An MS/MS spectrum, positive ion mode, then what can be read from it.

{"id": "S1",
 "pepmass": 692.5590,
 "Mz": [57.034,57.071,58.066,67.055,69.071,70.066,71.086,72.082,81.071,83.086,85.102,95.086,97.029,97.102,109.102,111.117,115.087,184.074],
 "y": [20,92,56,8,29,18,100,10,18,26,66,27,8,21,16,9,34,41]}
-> Tentatively the lipid PE O-33:0 (C38H78NO7P, [M+H]+). This scan alone may not settle the call. Estimated probability 0.66. RT = 18.0 min.
Peaks: m/z 184.074 C5H15NO4P+; m/z 111.117 C8H15+; m/z 109.102 C8H13+; m/z 97.102 C7H13+; m/z 97.029 C5H5O2+; m/z 95.086 C7H11+; m/z 85.102 C6H13+; m/z 83.086 C6H11+; m/z 81.071 C6H9+; m/z 72.082 C4H10N+; m/z 71.086 C5H11+; m/z 70.066 C4H8N+; m/z 69.071 C5H9+; m/z 67.055 C5H7+; m/z 58.066 C3H8N+; m/z 57.071 C4H9+; m/z 57.034 C3H5O+

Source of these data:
Sample origin: Theonella swinhoei
MS platform: Q Exactive
Preparation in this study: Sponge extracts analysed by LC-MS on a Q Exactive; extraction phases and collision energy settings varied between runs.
Sample metadata: extract: 3-phase extraction
Title: Theonella swinhoei (white chemotype)
Accession: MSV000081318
